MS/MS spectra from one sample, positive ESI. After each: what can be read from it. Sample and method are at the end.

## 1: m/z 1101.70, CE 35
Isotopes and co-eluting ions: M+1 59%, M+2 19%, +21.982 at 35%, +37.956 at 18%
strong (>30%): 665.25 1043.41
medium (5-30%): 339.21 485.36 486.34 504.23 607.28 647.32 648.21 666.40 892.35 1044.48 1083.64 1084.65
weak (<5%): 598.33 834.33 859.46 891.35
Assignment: Tentatively Aureobasidin A, CCC(C)C1NC(=O)C2CCCN2C(=O)C(Cc2ccccc2)N(C)C(=O)C(Cc2ccccc2)NC(=O)C(C(C)C)N(C)C(=O)C(C(C)CC)OC(=O)C(C(C)(C)O)N(C)C(=O)C(CC(C)C)NC(=O)C(C(C)C)N(C)C1=O or a related isomer (C60H92N8O11, [M+H]+). A better scan would help confirm this. Estimated probability 0.52. RT 156 s.
Chance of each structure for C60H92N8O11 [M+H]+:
- Aureobasidin A, CCC(C)C1NC(=O)C2CCCN2C(=O)C(Cc2ccccc2)N(C)C(=O)C(Cc2ccccc2)NC(=O)C(C(C)C)N(C)C(=O)C(C(C)CC)OC(=O)C(C(C)(C)O)N(C)C(=O)C(CC(C)C)NC(=O)C(C(C)C)N(C)C1=O, p=52%
- CCC(C)C1OC(=O)C(C(C)(C)O)N(C)C(=O)C(CC(C)C)NC(=O)C(C(C)C)N(C)C(=O)C(CC(C)C)NC(=O)C2CCCN2C(=O)C(Cc2ccccc2)N(C)C(=O)C(Cc2ccccc2)NC(=O)C(C(C)C)N(C)C1=O, p=3%
- none of these, p=45%

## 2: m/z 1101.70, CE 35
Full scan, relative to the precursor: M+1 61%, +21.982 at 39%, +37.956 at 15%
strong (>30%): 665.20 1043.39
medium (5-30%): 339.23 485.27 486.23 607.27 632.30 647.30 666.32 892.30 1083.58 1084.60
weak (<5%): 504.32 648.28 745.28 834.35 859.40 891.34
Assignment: Tentatively Aureobasidin A, CCC(C)C1NC(=O)C2CCCN2C(=O)C(Cc2ccccc2)N(C)C(=O)C(Cc2ccccc2)NC(=O)C(C(C)C)N(C)C(=O)C(C(C)CC)OC(=O)C(C(C)(C)O)N(C)C(=O)C(CC(C)C)NC(=O)C(C(C)C)N(C)C1=O or a related isomer (C60H92N8O11, [M+H]+). A better scan would help confirm this. Estimated probability 0.52. RT 157 s.
Chance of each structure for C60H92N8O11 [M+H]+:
- Aureobasidin A, CCC(C)C1NC(=O)C2CCCN2C(=O)C(Cc2ccccc2)N(C)C(=O)C(Cc2ccccc2)NC(=O)C(C(C)C)N(C)C(=O)C(C(C)CC)OC(=O)C(C(C)(C)O)N(C)C(=O)C(CC(C)C)NC(=O)C(C(C)C)N(C)C1=O, p=52%
- CCC(C)C1OC(=O)C(C(C)(C)O)N(C)C(=O)C(CC(C)C)NC(=O)C(C(C)C)N(C)C(=O)C(CC(C)C)NC(=O)C2CCCN2C(=O)C(Cc2ccccc2)N(C)C(=O)C(Cc2ccccc2)NC(=O)C(C(C)C)N(C)C1=O, p=4%
- none of these, p=44%

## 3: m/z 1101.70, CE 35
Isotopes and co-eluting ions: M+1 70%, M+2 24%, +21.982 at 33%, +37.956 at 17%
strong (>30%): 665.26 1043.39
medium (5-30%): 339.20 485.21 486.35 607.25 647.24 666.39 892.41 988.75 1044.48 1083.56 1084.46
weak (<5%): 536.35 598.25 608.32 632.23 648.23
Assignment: Tentatively Aureobasidin A, CCC(C)C1NC(=O)C2CCCN2C(=O)C(Cc2ccccc2)N(C)C(=O)C(Cc2ccccc2)NC(=O)C(C(C)C)N(C)C(=O)C(C(C)CC)OC(=O)C(C(C)(C)O)N(C)C(=O)C(CC(C)C)NC(=O)C(C(C)C)N(C)C1=O or a related isomer (C60H92N8O11, [M+H]+). Estimated probability 0.56. RT 159 s.
Chance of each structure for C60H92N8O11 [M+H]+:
- Aureobasidin A, CCC(C)C1NC(=O)C2CCCN2C(=O)C(Cc2ccccc2)N(C)C(=O)C(Cc2ccccc2)NC(=O)C(C(C)C)N(C)C(=O)C(C(C)CC)OC(=O)C(C(C)(C)O)N(C)C(=O)C(CC(C)C)NC(=O)C(C(C)C)N(C)C1=O, p=56%
- none of these, p=44%

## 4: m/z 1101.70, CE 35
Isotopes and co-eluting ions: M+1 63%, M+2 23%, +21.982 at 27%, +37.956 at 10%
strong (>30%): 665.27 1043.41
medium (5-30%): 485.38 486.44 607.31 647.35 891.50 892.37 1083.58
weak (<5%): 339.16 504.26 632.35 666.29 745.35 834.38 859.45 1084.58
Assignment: Tentatively Aureobasidin A, CCC(C)C1NC(=O)C2CCCN2C(=O)C(Cc2ccccc2)N(C)C(=O)C(Cc2ccccc2)NC(=O)C(C(C)C)N(C)C(=O)C(C(C)CC)OC(=O)C(C(C)(C)O)N(C)C(=O)C(CC(C)C)NC(=O)C(C(C)C)N(C)C1=O or a related isomer (C60H92N8O11, [M+H]+). A better scan would help confirm this. Estimated probability 0.52. RT 159 s.
Chance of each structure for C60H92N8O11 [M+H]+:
- Aureobasidin A, CCC(C)C1NC(=O)C2CCCN2C(=O)C(Cc2ccccc2)N(C)C(=O)C(Cc2ccccc2)NC(=O)C(C(C)C)N(C)C(=O)C(C(C)CC)OC(=O)C(C(C)(C)O)N(C)C(=O)C(CC(C)C)NC(=O)C(C(C)C)N(C)C1=O, p=52%
- CCC(C)C1OC(=O)C(C(C)(C)O)N(C)C(=O)C(CC(C)C)NC(=O)C(C(C)C)N(C)C(=O)C(CC(C)C)NC(=O)C2CCCN2C(=O)C(Cc2ccccc2)N(C)C(=O)C(Cc2ccccc2)NC(=O)C(C(C)C)N(C)C1=O, p=4%
- none of these, p=44%

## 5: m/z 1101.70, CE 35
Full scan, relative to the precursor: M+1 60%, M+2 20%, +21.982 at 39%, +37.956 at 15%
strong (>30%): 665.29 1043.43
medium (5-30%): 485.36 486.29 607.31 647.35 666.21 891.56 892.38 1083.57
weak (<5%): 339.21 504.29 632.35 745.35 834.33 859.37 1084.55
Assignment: Tentatively Aureobasidin A, CCC(C)C1NC(=O)C2CCCN2C(=O)C(Cc2ccccc2)N(C)C(=O)C(Cc2ccccc2)NC(=O)C(C(C)C)N(C)C(=O)C(C(C)CC)OC(=O)C(C(C)(C)O)N(C)C(=O)C(CC(C)C)NC(=O)C(C(C)C)N(C)C1=O or a related isomer (C60H92N8O11, [M+H]+). Estimated probability 0.56. RT 160 s.
Chance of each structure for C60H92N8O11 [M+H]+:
- Aureobasidin A, CCC(C)C1NC(=O)C2CCCN2C(=O)C(Cc2ccccc2)N(C)C(=O)C(Cc2ccccc2)NC(=O)C(C(C)C)N(C)C(=O)C(C(C)CC)OC(=O)C(C(C)(C)O)N(C)C(=O)C(CC(C)C)NC(=O)C(C(C)C)N(C)C1=O, p=56%
- none of these, p=44%

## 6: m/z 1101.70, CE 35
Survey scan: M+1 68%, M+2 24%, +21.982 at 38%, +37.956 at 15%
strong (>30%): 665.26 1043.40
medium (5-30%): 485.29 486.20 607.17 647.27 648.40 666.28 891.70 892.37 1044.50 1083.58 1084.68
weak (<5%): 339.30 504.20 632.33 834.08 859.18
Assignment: Tentatively Aureobasidin A, CCC(C)C1NC(=O)C2CCCN2C(=O)C(Cc2ccccc2)N(C)C(=O)C(Cc2ccccc2)NC(=O)C(C(C)C)N(C)C(=O)C(C(C)CC)OC(=O)C(C(C)(C)O)N(C)C(=O)C(CC(C)C)NC(=O)C(C(C)C)N(C)C1=O or a related isomer (C60H92N8O11, [M+H]+). A better scan would help confirm this. Estimated probability 0.52. RT 161 s.
Chance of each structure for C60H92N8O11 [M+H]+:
- Aureobasidin A, CCC(C)C1NC(=O)C2CCCN2C(=O)C(Cc2ccccc2)N(C)C(=O)C(Cc2ccccc2)NC(=O)C(C(C)C)N(C)C(=O)C(C(C)CC)OC(=O)C(C(C)(C)O)N(C)C(=O)C(CC(C)C)NC(=O)C(C(C)C)N(C)C1=O, p=52%
- CCC(C)C1OC(=O)C(C(C)(C)O)N(C)C(=O)C(CC(C)C)NC(=O)C(C(C)C)N(C)C(=O)C(CC(C)C)NC(=O)C2CCCN2C(=O)C(Cc2ccccc2)N(C)C(=O)C(Cc2ccccc2)NC(=O)C(C(C)C)N(C)C1=O, p=4%
- none of these, p=44%

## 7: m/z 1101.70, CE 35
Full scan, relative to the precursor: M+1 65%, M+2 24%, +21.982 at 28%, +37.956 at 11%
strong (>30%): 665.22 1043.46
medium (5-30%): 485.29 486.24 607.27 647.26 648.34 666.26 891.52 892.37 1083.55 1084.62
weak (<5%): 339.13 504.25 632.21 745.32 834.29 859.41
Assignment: Tentatively Aureobasidin A, CCC(C)C1NC(=O)C2CCCN2C(=O)C(Cc2ccccc2)N(C)C(=O)C(Cc2ccccc2)NC(=O)C(C(C)C)N(C)C(=O)C(C(C)CC)OC(=O)C(C(C)(C)O)N(C)C(=O)C(CC(C)C)NC(=O)C(C(C)C)N(C)C1=O or a related isomer (C60H92N8O11, [M+H]+). A better scan would help confirm this. Estimated probability 0.52. RT 162 s.
Chance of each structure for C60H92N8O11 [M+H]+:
- Aureobasidin A, CCC(C)C1NC(=O)C2CCCN2C(=O)C(Cc2ccccc2)N(C)C(=O)C(Cc2ccccc2)NC(=O)C(C(C)C)N(C)C(=O)C(C(C)CC)OC(=O)C(C(C)(C)O)N(C)C(=O)C(CC(C)C)NC(=O)C(C(C)C)N(C)C1=O, p=52%
- CCC(C)C1OC(=O)C(C(C)(C)O)N(C)C(=O)C(CC(C)C)NC(=O)C(C(C)C)N(C)C(=O)C(CC(C)C)NC(=O)C2CCCN2C(=O)C(Cc2ccccc2)N(C)C(=O)C(Cc2ccccc2)NC(=O)C(C(C)C)N(C)C1=O, p=3%
- none of these, p=45%

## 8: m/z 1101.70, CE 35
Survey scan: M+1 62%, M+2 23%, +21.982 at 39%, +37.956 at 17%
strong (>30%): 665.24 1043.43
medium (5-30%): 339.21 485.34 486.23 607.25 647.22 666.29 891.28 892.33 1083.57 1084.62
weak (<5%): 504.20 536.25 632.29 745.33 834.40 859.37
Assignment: Tentatively Aureobasidin A, CCC(C)C1NC(=O)C2CCCN2C(=O)C(Cc2ccccc2)N(C)C(=O)C(Cc2ccccc2)NC(=O)C(C(C)C)N(C)C(=O)C(C(C)CC)OC(=O)C(C(C)(C)O)N(C)C(=O)C(CC(C)C)NC(=O)C(C(C)C)N(C)C1=O or a related isomer (C60H92N8O11, [M+H]+). A better scan would help confirm this. Estimated probability 0.52. RT 163 s.
Chance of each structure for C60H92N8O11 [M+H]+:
- Aureobasidin A, CCC(C)C1NC(=O)C2CCCN2C(=O)C(Cc2ccccc2)N(C)C(=O)C(Cc2ccccc2)NC(=O)C(C(C)C)N(C)C(=O)C(C(C)CC)OC(=O)C(C(C)(C)O)N(C)C(=O)C(CC(C)C)NC(=O)C(C(C)C)N(C)C1=O, p=52%
- CCC(C)C1OC(=O)C(C(C)(C)O)N(C)C(=O)C(CC(C)C)NC(=O)C(C(C)C)N(C)C(=O)C(CC(C)C)NC(=O)C2CCCN2C(=O)C(Cc2ccccc2)N(C)C(=O)C(Cc2ccccc2)NC(=O)C(C(C)C)N(C)C1=O, p=3%
- none of these, p=45%

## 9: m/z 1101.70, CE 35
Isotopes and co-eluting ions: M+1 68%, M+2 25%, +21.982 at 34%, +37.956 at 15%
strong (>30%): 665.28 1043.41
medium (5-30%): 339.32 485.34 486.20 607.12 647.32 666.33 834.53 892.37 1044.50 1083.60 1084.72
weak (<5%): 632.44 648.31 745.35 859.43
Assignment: Tentatively Aureobasidin A, CCC(C)C1NC(=O)C2CCCN2C(=O)C(Cc2ccccc2)N(C)C(=O)C(Cc2ccccc2)NC(=O)C(C(C)C)N(C)C(=O)C(C(C)CC)OC(=O)C(C(C)(C)O)N(C)C(=O)C(CC(C)C)NC(=O)C(C(C)C)N(C)C1=O or a related isomer (C60H92N8O11, [M+H]+). A better scan would help confirm this. Estimated probability 0.52. RT 164 s.
Chance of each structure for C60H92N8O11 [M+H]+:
- Aureobasidin A, CCC(C)C1NC(=O)C2CCCN2C(=O)C(Cc2ccccc2)N(C)C(=O)C(Cc2ccccc2)NC(=O)C(C(C)C)N(C)C(=O)C(C(C)CC)OC(=O)C(C(C)(C)O)N(C)C(=O)C(CC(C)C)NC(=O)C(C(C)C)N(C)C1=O, p=52%
- CCC(C)C1OC(=O)C(C(C)(C)O)N(C)C(=O)C(CC(C)C)NC(=O)C(C(C)C)N(C)C(=O)C(CC(C)C)NC(=O)C2CCCN2C(=O)C(Cc2ccccc2)N(C)C(=O)C(Cc2ccccc2)NC(=O)C(C(C)C)N(C)C1=O, p=4%
- none of these, p=44%

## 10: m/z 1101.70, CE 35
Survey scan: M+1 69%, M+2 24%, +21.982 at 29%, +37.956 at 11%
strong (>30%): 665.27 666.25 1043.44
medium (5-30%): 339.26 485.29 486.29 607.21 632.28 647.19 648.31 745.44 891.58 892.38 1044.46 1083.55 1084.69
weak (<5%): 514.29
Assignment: Tentatively Aureobasidin A, CCC(C)C1NC(=O)C2CCCN2C(=O)C(Cc2ccccc2)N(C)C(=O)C(Cc2ccccc2)NC(=O)C(C(C)C)N(C)C(=O)C(C(C)CC)OC(=O)C(C(C)(C)O)N(C)C(=O)C(CC(C)C)NC(=O)C(C(C)C)N(C)C1=O or a related isomer (C60H92N8O11, [M+H]+). A better scan would help confirm this. Estimated probability 0.52. RT 165 s.
Chance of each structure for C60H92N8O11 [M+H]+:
- Aureobasidin A, CCC(C)C1NC(=O)C2CCCN2C(=O)C(Cc2ccccc2)N(C)C(=O)C(Cc2ccccc2)NC(=O)C(C(C)C)N(C)C(=O)C(C(C)CC)OC(=O)C(C(C)(C)O)N(C)C(=O)C(CC(C)C)NC(=O)C(C(C)C)N(C)C1=O, p=52%
- CCC(C)C1OC(=O)C(C(C)(C)O)N(C)C(=O)C(CC(C)C)NC(=O)C(C(C)C)N(C)C(=O)C(CC(C)C)NC(=O)C2CCCN2C(=O)C(Cc2ccccc2)N(C)C(=O)C(Cc2ccccc2)NC(=O)C(C(C)C)N(C)C1=O, p=7%
- CCC(C)C1NC(=O)C2CCCN2C(=O)C(Cc2ccccc2)N(C)C(=O)C(Cc2ccccc2)NC(=O)C(C(C)C)N(C)C(=O)C(C(C)CC)OC(=O)C(C(O)CC)N(C)C(=O)C(CC(C)C)NC(=O)C(C(C)C)N(C)C1=O, p=3%
- none of these, p=38%

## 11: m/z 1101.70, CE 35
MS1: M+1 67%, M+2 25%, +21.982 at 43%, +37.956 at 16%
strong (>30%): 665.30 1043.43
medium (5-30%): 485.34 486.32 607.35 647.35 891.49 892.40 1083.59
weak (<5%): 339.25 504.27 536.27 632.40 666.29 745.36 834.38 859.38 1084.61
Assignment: Tentatively Aureobasidin A, CCC(C)C1NC(=O)C2CCCN2C(=O)C(Cc2ccccc2)N(C)C(=O)C(Cc2ccccc2)NC(=O)C(C(C)C)N(C)C(=O)C(C(C)CC)OC(=O)C(C(C)(C)O)N(C)C(=O)C(CC(C)C)NC(=O)C(C(C)C)N(C)C1=O or a related isomer (C60H92N8O11, [M+H]+). A better scan would help confirm this. Estimated probability 0.52. RT 166 s.
Chance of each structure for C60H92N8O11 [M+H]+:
- Aureobasidin A, CCC(C)C1NC(=O)C2CCCN2C(=O)C(Cc2ccccc2)N(C)C(=O)C(Cc2ccccc2)NC(=O)C(C(C)C)N(C)C(=O)C(C(C)CC)OC(=O)C(C(C)(C)O)N(C)C(=O)C(CC(C)C)NC(=O)C(C(C)C)N(C)C1=O, p=52%
- CCC(C)C1OC(=O)C(C(C)(C)O)N(C)C(=O)C(CC(C)C)NC(=O)C(C(C)C)N(C)C(=O)C(CC(C)C)NC(=O)C2CCCN2C(=O)C(Cc2ccccc2)N(C)C(=O)C(Cc2ccccc2)NC(=O)C(C(C)C)N(C)C1=O, p=4%
- none of these, p=44%

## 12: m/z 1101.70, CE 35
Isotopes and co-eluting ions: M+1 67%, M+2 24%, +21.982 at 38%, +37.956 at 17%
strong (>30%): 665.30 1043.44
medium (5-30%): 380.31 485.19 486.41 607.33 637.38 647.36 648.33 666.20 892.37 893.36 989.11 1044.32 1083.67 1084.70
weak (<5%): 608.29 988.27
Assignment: Tentatively Aureobasidin A, CCC(C)C1NC(=O)C2CCCN2C(=O)C(Cc2ccccc2)N(C)C(=O)C(Cc2ccccc2)NC(=O)C(C(C)C)N(C)C(=O)C(C(C)CC)OC(=O)C(C(C)(C)O)N(C)C(=O)C(CC(C)C)NC(=O)C(C(C)C)N(C)C1=O or a related isomer (C60H92N8O11, [M+H]+). A better scan would help confirm this. Estimated probability 0.52. RT 167 s.
Chance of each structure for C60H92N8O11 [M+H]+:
- Aureobasidin A, CCC(C)C1NC(=O)C2CCCN2C(=O)C(Cc2ccccc2)N(C)C(=O)C(Cc2ccccc2)NC(=O)C(C(C)C)N(C)C(=O)C(C(C)CC)OC(=O)C(C(C)(C)O)N(C)C(=O)C(CC(C)C)NC(=O)C(C(C)C)N(C)C1=O, p=52%
- CCC(C)C1OC(=O)C(C(C)(C)O)N(C)C(=O)C(CC(C)C)NC(=O)C(C(C)C)N(C)C(=O)C(CC(C)C)NC(=O)C2CCCN2C(=O)C(Cc2ccccc2)N(C)C(=O)C(Cc2ccccc2)NC(=O)C(C(C)C)N(C)C1=O, p=4%
- none of these, p=44%

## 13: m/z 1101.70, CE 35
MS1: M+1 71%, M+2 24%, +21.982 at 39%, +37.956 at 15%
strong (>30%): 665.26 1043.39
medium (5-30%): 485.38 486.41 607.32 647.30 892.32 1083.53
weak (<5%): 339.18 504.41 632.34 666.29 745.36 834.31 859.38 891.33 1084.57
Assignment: Tentatively Aureobasidin A, CCC(C)C1NC(=O)C2CCCN2C(=O)C(Cc2ccccc2)N(C)C(=O)C(Cc2ccccc2)NC(=O)C(C(C)C)N(C)C(=O)C(C(C)CC)OC(=O)C(C(C)(C)O)N(C)C(=O)C(CC(C)C)NC(=O)C(C(C)C)N(C)C1=O or a related isomer (C60H92N8O11, [M+H]+). A better scan would help confirm this. Estimated probability 0.52. RT 168 s.
Chance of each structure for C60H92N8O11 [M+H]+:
- Aureobasidin A, CCC(C)C1NC(=O)C2CCCN2C(=O)C(Cc2ccccc2)N(C)C(=O)C(Cc2ccccc2)NC(=O)C(C(C)C)N(C)C(=O)C(C(C)CC)OC(=O)C(C(C)(C)O)N(C)C(=O)C(CC(C)C)NC(=O)C(C(C)C)N(C)C1=O, p=52%
- CCC(C)C1OC(=O)C(C(C)(C)O)N(C)C(=O)C(CC(C)C)NC(=O)C(C(C)C)N(C)C(=O)C(CC(C)C)NC(=O)C2CCCN2C(=O)C(Cc2ccccc2)N(C)C(=O)C(Cc2ccccc2)NC(=O)C(C(C)C)N(C)C1=O, p=4%
- none of these, p=44%

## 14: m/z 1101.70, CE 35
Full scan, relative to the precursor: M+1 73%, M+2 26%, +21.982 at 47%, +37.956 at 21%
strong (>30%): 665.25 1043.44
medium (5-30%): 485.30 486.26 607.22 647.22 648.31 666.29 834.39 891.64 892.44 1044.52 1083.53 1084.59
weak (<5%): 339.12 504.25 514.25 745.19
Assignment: Tentatively Aureobasidin A, CCC(C)C1NC(=O)C2CCCN2C(=O)C(Cc2ccccc2)N(C)C(=O)C(Cc2ccccc2)NC(=O)C(C(C)C)N(C)C(=O)C(C(C)CC)OC(=O)C(C(C)(C)O)N(C)C(=O)C(CC(C)C)NC(=O)C(C(C)C)N(C)C1=O or a related isomer (C60H92N8O11, [M+H]+). A better scan would help confirm this. Estimated probability 0.52. RT 169 s.
Chance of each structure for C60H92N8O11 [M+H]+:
- Aureobasidin A, CCC(C)C1NC(=O)C2CCCN2C(=O)C(Cc2ccccc2)N(C)C(=O)C(Cc2ccccc2)NC(=O)C(C(C)C)N(C)C(=O)C(C(C)CC)OC(=O)C(C(C)(C)O)N(C)C(=O)C(CC(C)C)NC(=O)C(C(C)C)N(C)C1=O, p=52%
- CCC(C)C1OC(=O)C(C(C)(C)O)N(C)C(=O)C(CC(C)C)NC(=O)C(C(C)C)N(C)C(=O)C(CC(C)C)NC(=O)C2CCCN2C(=O)C(Cc2ccccc2)N(C)C(=O)C(Cc2ccccc2)NC(=O)C(C(C)C)N(C)C1=O, p=3%
- none of these, p=45%

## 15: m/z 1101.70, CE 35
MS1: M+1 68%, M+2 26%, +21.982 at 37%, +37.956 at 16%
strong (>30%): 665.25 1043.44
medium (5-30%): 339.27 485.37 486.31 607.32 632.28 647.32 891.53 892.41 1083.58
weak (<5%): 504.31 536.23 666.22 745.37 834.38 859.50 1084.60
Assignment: Tentatively Aureobasidin A, CCC(C)C1NC(=O)C2CCCN2C(=O)C(Cc2ccccc2)N(C)C(=O)C(Cc2ccccc2)NC(=O)C(C(C)C)N(C)C(=O)C(C(C)CC)OC(=O)C(C(C)(C)O)N(C)C(=O)C(CC(C)C)NC(=O)C(C(C)C)N(C)C1=O or a related isomer (C60H92N8O11, [M+H]+). A better scan would help confirm this. Estimated probability 0.52. RT 170 s.
Chance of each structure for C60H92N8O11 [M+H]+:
- Aureobasidin A, CCC(C)C1NC(=O)C2CCCN2C(=O)C(Cc2ccccc2)N(C)C(=O)C(Cc2ccccc2)NC(=O)C(C(C)C)N(C)C(=O)C(C(C)CC)OC(=O)C(C(C)(C)O)N(C)C(=O)C(CC(C)C)NC(=O)C(C(C)C)N(C)C1=O, p=52%
- CCC(C)C1OC(=O)C(C(C)(C)O)N(C)C(=O)C(CC(C)C)NC(=O)C(C(C)C)N(C)C(=O)C(CC(C)C)NC(=O)C2CCCN2C(=O)C(Cc2ccccc2)N(C)C(=O)C(Cc2ccccc2)NC(=O)C(C(C)C)N(C)C1=O, p=3%
- none of these, p=45%

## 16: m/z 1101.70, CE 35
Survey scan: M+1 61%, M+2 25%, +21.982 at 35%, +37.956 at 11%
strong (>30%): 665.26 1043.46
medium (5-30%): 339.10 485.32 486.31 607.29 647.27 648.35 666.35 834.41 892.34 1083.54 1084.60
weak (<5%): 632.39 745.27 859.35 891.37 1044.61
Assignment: Tentatively Aureobasidin A, CCC(C)C1NC(=O)C2CCCN2C(=O)C(Cc2ccccc2)N(C)C(=O)C(Cc2ccccc2)NC(=O)C(C(C)C)N(C)C(=O)C(C(C)CC)OC(=O)C(C(C)(C)O)N(C)C(=O)C(CC(C)C)NC(=O)C(C(C)C)N(C)C1=O or a related isomer (C60H92N8O11, [M+H]+). Estimated probability 0.56. RT 171 s.
Chance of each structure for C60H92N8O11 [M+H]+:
- Aureobasidin A, CCC(C)C1NC(=O)C2CCCN2C(=O)C(Cc2ccccc2)N(C)C(=O)C(Cc2ccccc2)NC(=O)C(C(C)C)N(C)C(=O)C(C(C)CC)OC(=O)C(C(C)(C)O)N(C)C(=O)C(CC(C)C)NC(=O)C(C(C)C)N(C)C1=O, p=56%
- none of these, p=44%

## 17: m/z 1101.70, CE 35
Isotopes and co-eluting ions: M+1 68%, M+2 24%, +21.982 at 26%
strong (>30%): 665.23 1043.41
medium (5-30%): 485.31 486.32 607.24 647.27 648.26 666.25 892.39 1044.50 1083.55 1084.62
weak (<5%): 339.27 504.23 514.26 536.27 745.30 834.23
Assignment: Tentatively Aureobasidin A, CCC(C)C1NC(=O)C2CCCN2C(=O)C(Cc2ccccc2)N(C)C(=O)C(Cc2ccccc2)NC(=O)C(C(C)C)N(C)C(=O)C(C(C)CC)OC(=O)C(C(C)(C)O)N(C)C(=O)C(CC(C)C)NC(=O)C(C(C)C)N(C)C1=O or a related isomer (C60H92N8O11, [M+H]+). A better scan would help confirm this. Estimated probability 0.52. RT 172 s.
Chance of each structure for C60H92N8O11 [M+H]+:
- Aureobasidin A, CCC(C)C1NC(=O)C2CCCN2C(=O)C(Cc2ccccc2)N(C)C(=O)C(Cc2ccccc2)NC(=O)C(C(C)C)N(C)C(=O)C(C(C)CC)OC(=O)C(C(C)(C)O)N(C)C(=O)C(CC(C)C)NC(=O)C(C(C)C)N(C)C1=O, p=52%
- CCC(C)C1OC(=O)C(C(C)(C)O)N(C)C(=O)C(CC(C)C)NC(=O)C(C(C)C)N(C)C(=O)C(CC(C)C)NC(=O)C2CCCN2C(=O)C(Cc2ccccc2)N(C)C(=O)C(Cc2ccccc2)NC(=O)C(C(C)C)N(C)C1=O, p=7%
- CCC(C)C1NC(=O)C2CCCN2C(=O)C(Cc2ccccc2)N(C)C(=O)C(Cc2ccccc2)NC(=O)C(C(C)C)N(C)C(=O)C(C(C)CC)OC(=O)C(C(O)CC)N(C)C(=O)C(CC(C)C)NC(=O)C(C(C)C)N(C)C1=O, p=3%
- none of these, p=38%

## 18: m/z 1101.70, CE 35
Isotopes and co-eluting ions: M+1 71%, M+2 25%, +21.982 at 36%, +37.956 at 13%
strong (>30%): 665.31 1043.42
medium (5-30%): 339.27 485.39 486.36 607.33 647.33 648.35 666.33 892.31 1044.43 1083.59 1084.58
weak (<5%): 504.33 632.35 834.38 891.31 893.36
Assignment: Tentatively Aureobasidin A, CCC(C)C1NC(=O)C2CCCN2C(=O)C(Cc2ccccc2)N(C)C(=O)C(Cc2ccccc2)NC(=O)C(C(C)C)N(C)C(=O)C(C(C)CC)OC(=O)C(C(C)(C)O)N(C)C(=O)C(CC(C)C)NC(=O)C(C(C)C)N(C)C1=O or a related isomer (C60H92N8O11, [M+H]+). A better scan would help confirm this. Estimated probability 0.52. RT 173 s.
Chance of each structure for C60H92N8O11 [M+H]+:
- Aureobasidin A, CCC(C)C1NC(=O)C2CCCN2C(=O)C(Cc2ccccc2)N(C)C(=O)C(Cc2ccccc2)NC(=O)C(C(C)C)N(C)C(=O)C(C(C)CC)OC(=O)C(C(C)(C)O)N(C)C(=O)C(CC(C)C)NC(=O)C(C(C)C)N(C)C1=O, p=52%
- CCC(C)C1OC(=O)C(C(C)(C)O)N(C)C(=O)C(CC(C)C)NC(=O)C(C(C)C)N(C)C(=O)C(CC(C)C)NC(=O)C2CCCN2C(=O)C(Cc2ccccc2)N(C)C(=O)C(Cc2ccccc2)NC(=O)C(C(C)C)N(C)C1=O, p=4%
- none of these, p=44%

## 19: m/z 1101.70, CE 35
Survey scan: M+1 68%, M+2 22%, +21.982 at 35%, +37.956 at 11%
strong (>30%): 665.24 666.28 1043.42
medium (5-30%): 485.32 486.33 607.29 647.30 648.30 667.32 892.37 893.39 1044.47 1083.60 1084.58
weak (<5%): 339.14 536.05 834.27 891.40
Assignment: Tentatively Aureobasidin A, CCC(C)C1NC(=O)C2CCCN2C(=O)C(Cc2ccccc2)N(C)C(=O)C(Cc2ccccc2)NC(=O)C(C(C)C)N(C)C(=O)C(C(C)CC)OC(=O)C(C(C)(C)O)N(C)C(=O)C(CC(C)C)NC(=O)C(C(C)C)N(C)C1=O or a related isomer (C60H92N8O11, [M+H]+). A better scan would help confirm this. Estimated probability 0.52. RT 173 s.
Chance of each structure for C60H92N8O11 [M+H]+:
- Aureobasidin A, CCC(C)C1NC(=O)C2CCCN2C(=O)C(Cc2ccccc2)N(C)C(=O)C(Cc2ccccc2)NC(=O)C(C(C)C)N(C)C(=O)C(C(C)CC)OC(=O)C(C(C)(C)O)N(C)C(=O)C(CC(C)C)NC(=O)C(C(C)C)N(C)C1=O, p=52%
- CCC(C)C1OC(=O)C(C(C)(C)O)N(C)C(=O)C(CC(C)C)NC(=O)C(C(C)C)N(C)C(=O)C(CC(C)C)NC(=O)C2CCCN2C(=O)C(Cc2ccccc2)N(C)C(=O)C(Cc2ccccc2)NC(=O)C(C(C)C)N(C)C1=O, p=7%
- CCC(C)C1NC(=O)C2CCCN2C(=O)C(Cc2ccccc2)N(C)C(=O)C(Cc2ccccc2)NC(=O)C(C(C)C)N(C)C(=O)C(C(C)CC)OC(=O)C(C(O)CC)N(C)C(=O)C(CC(C)C)NC(=O)C(C(C)C)N(C)C1=O, p=3%
- none of these, p=38%

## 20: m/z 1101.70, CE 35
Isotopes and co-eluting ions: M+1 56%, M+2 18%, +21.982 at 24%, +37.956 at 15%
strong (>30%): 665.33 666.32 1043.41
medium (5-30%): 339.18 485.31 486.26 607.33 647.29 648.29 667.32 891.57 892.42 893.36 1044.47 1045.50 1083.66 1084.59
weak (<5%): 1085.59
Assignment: Tentatively Aureobasidin A, CCC(C)C1NC(=O)C2CCCN2C(=O)C(Cc2ccccc2)N(C)C(=O)C(Cc2ccccc2)NC(=O)C(C(C)C)N(C)C(=O)C(C(C)CC)OC(=O)C(C(C)(C)O)N(C)C(=O)C(CC(C)C)NC(=O)C(C(C)C)N(C)C1=O or a related isomer (C60H92N8O11, [M+H]+). Estimated probability 0.56. RT 174 s.
Chance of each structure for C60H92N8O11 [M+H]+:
- Aureobasidin A, CCC(C)C1NC(=O)C2CCCN2C(=O)C(Cc2ccccc2)N(C)C(=O)C(Cc2ccccc2)NC(=O)C(C(C)C)N(C)C(=O)C(C(C)CC)OC(=O)C(C(C)(C)O)N(C)C(=O)C(CC(C)C)NC(=O)C(C(C)C)N(C)C1=O, p=56%
- CCC(C)C1OC(=O)C(C(C)(C)O)N(C)C(=O)C(CC(C)C)NC(=O)C(C(C)C)N(C)C(=O)C(CC(C)C)NC(=O)C2CCCN2C(=O)C(Cc2ccccc2)N(C)C(=O)C(Cc2ccccc2)NC(=O)C(C(C)C)N(C)C1=O, p=5%
- none of these, p=39%

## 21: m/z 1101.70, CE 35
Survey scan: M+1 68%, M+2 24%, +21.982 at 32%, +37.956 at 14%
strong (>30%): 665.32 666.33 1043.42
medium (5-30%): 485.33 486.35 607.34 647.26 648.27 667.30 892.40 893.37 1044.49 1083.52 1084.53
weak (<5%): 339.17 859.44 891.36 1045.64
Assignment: Tentatively Aureobasidin A, CCC(C)C1NC(=O)C2CCCN2C(=O)C(Cc2ccccc2)N(C)C(=O)C(Cc2ccccc2)NC(=O)C(C(C)C)N(C)C(=O)C(C(C)CC)OC(=O)C(C(C)(C)O)N(C)C(=O)C(CC(C)C)NC(=O)C(C(C)C)N(C)C1=O or a related isomer (C60H92N8O11, [M+H]+). A better scan would help confirm this. Estimated probability 0.52. RT 175 s.
Chance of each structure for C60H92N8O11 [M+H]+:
- Aureobasidin A, CCC(C)C1NC(=O)C2CCCN2C(=O)C(Cc2ccccc2)N(C)C(=O)C(Cc2ccccc2)NC(=O)C(C(C)C)N(C)C(=O)C(C(C)CC)OC(=O)C(C(C)(C)O)N(C)C(=O)C(CC(C)C)NC(=O)C(C(C)C)N(C)C1=O, p=52%
- CCC(C)C1OC(=O)C(C(C)(C)O)N(C)C(=O)C(CC(C)C)NC(=O)C(C(C)C)N(C)C(=O)C(CC(C)C)NC(=O)C2CCCN2C(=O)C(Cc2ccccc2)N(C)C(=O)C(Cc2ccccc2)NC(=O)C(C(C)C)N(C)C1=O, p=7%
- CCC(C)C1NC(=O)C2CCCN2C(=O)C(Cc2ccccc2)N(C)C(=O)C(Cc2ccccc2)NC(=O)C(C(C)C)N(C)C(=O)C(C(C)CC)OC(=O)C(C(O)CC)N(C)C(=O)C(CC(C)C)NC(=O)C(C(C)C)N(C)C1=O, p=3%
- none of these, p=38%

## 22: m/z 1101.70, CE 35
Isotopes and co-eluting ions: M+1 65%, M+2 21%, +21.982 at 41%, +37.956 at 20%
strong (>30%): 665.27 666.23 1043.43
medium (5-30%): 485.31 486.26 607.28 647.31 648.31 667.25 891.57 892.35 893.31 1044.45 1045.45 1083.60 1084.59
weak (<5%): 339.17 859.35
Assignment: Tentatively Aureobasidin A, CCC(C)C1NC(=O)C2CCCN2C(=O)C(Cc2ccccc2)N(C)C(=O)C(Cc2ccccc2)NC(=O)C(C(C)C)N(C)C(=O)C(C(C)CC)OC(=O)C(C(C)(C)O)N(C)C(=O)C(CC(C)C)NC(=O)C(C(C)C)N(C)C1=O or a related isomer (C60H92N8O11, [M+H]+). Estimated probability 0.56. RT 176 s.
Chance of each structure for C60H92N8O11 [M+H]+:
- Aureobasidin A, CCC(C)C1NC(=O)C2CCCN2C(=O)C(Cc2ccccc2)N(C)C(=O)C(Cc2ccccc2)NC(=O)C(C(C)C)N(C)C(=O)C(C(C)CC)OC(=O)C(C(C)(C)O)N(C)C(=O)C(CC(C)C)NC(=O)C(C(C)C)N(C)C1=O, p=56%
- none of these, p=44%

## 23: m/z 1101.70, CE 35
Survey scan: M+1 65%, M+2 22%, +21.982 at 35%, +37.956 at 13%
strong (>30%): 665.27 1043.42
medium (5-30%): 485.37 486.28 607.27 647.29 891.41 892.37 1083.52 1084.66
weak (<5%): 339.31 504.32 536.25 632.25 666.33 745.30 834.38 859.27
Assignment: Tentatively Aureobasidin A, CCC(C)C1NC(=O)C2CCCN2C(=O)C(Cc2ccccc2)N(C)C(=O)C(Cc2ccccc2)NC(=O)C(C(C)C)N(C)C(=O)C(C(C)CC)OC(=O)C(C(C)(C)O)N(C)C(=O)C(CC(C)C)NC(=O)C(C(C)C)N(C)C1=O or a related isomer (C60H92N8O11, [M+H]+). A better scan would help confirm this. Estimated probability 0.52. RT 177 s.
Chance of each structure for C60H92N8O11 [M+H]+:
- Aureobasidin A, CCC(C)C1NC(=O)C2CCCN2C(=O)C(Cc2ccccc2)N(C)C(=O)C(Cc2ccccc2)NC(=O)C(C(C)C)N(C)C(=O)C(C(C)CC)OC(=O)C(C(C)(C)O)N(C)C(=O)C(CC(C)C)NC(=O)C(C(C)C)N(C)C1=O, p=52%
- CCC(C)C1OC(=O)C(C(C)(C)O)N(C)C(=O)C(CC(C)C)NC(=O)C(C(C)C)N(C)C(=O)C(CC(C)C)NC(=O)C2CCCN2C(=O)C(Cc2ccccc2)N(C)C(=O)C(Cc2ccccc2)NC(=O)C(C(C)C)N(C)C1=O, p=7%
- CCC(C)C1NC(=O)C2CCCN2C(=O)C(Cc2ccccc2)N(C)C(=O)C(Cc2ccccc2)NC(=O)C(C(C)C)N(C)C(=O)C(C(C)CC)OC(=O)C(C(O)CC)N(C)C(=O)C(CC(C)C)NC(=O)C(C(C)C)N(C)C1=O, p=3%
- none of these, p=38%

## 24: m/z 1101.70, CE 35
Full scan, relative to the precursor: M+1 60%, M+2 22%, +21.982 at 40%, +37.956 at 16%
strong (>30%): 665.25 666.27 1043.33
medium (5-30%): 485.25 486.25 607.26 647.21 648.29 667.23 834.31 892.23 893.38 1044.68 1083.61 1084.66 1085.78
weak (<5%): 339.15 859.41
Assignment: Tentatively Aureobasidin A, CCC(C)C1NC(=O)C2CCCN2C(=O)C(Cc2ccccc2)N(C)C(=O)C(Cc2ccccc2)NC(=O)C(C(C)C)N(C)C(=O)C(C(C)CC)OC(=O)C(C(C)(C)O)N(C)C(=O)C(CC(C)C)NC(=O)C(C(C)C)N(C)C1=O or a related isomer (C60H92N8O11, [M+H]+). A better scan would help confirm this. Estimated probability 0.52. RT 178 s.
Chance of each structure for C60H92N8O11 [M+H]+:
- Aureobasidin A, CCC(C)C1NC(=O)C2CCCN2C(=O)C(Cc2ccccc2)N(C)C(=O)C(Cc2ccccc2)NC(=O)C(C(C)C)N(C)C(=O)C(C(C)CC)OC(=O)C(C(C)(C)O)N(C)C(=O)C(CC(C)C)NC(=O)C(C(C)C)N(C)C1=O, p=52%
- CCC(C)C1OC(=O)C(C(C)(C)O)N(C)C(=O)C(CC(C)C)NC(=O)C(C(C)C)N(C)C(=O)C(CC(C)C)NC(=O)C2CCCN2C(=O)C(Cc2ccccc2)N(C)C(=O)C(Cc2ccccc2)NC(=O)C(C(C)C)N(C)C1=O, p=4%
- none of these, p=44%

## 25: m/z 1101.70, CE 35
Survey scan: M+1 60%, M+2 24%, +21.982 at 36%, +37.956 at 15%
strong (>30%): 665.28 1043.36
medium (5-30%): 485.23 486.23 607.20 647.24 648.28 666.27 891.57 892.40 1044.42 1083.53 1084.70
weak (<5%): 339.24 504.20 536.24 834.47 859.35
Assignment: Tentatively Aureobasidin A, CCC(C)C1NC(=O)C2CCCN2C(=O)C(Cc2ccccc2)N(C)C(=O)C(Cc2ccccc2)NC(=O)C(C(C)C)N(C)C(=O)C(C(C)CC)OC(=O)C(C(C)(C)O)N(C)C(=O)C(CC(C)C)NC(=O)C(C(C)C)N(C)C1=O or a related isomer (C60H92N8O11, [M+H]+). A better scan would help confirm this. Estimated probability 0.52. RT 179 s.
Chance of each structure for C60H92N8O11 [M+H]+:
- Aureobasidin A, CCC(C)C1NC(=O)C2CCCN2C(=O)C(Cc2ccccc2)N(C)C(=O)C(Cc2ccccc2)NC(=O)C(C(C)C)N(C)C(=O)C(C(C)CC)OC(=O)C(C(C)(C)O)N(C)C(=O)C(CC(C)C)NC(=O)C(C(C)C)N(C)C1=O, p=52%
- CCC(C)C1OC(=O)C(C(C)(C)O)N(C)C(=O)C(CC(C)C)NC(=O)C(C(C)C)N(C)C(=O)C(CC(C)C)NC(=O)C2CCCN2C(=O)C(Cc2ccccc2)N(C)C(=O)C(Cc2ccccc2)NC(=O)C(C(C)C)N(C)C1=O, p=10%
- CCC(C)C1N=C(O)C2CCCN2C(=O)C(C(O)c2ccccc2)N(C)C(=O)C(Cc2ccccc2)N=C(O)C(C(C)C)N(C)C(=O)C(C(C)CC)OC(=O)C(C(C)C)N(C)C(=O)C(CC(C)C)N=C(O)C(C(C)C)N(C)C1=O, p=4%
- CCC(C)C1NC(=O)C2CCCN2C(=O)C(Cc2ccccc2)N(C)C(=O)C(Cc2ccccc2)NC(=O)C(C(C)C)N(C)C(=O)C(C(C)CC)OC(=O)C(C(O)CC)N(C)C(=O)C(CC(C)C)NC(=O)C(C(C)C)N(C)C1=O, p=4%
- none of these, p=30%

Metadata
Instrument: LTQ-FT (Thermo Fisher Scientific)
Sample metadata: a blank or control run
Dataset: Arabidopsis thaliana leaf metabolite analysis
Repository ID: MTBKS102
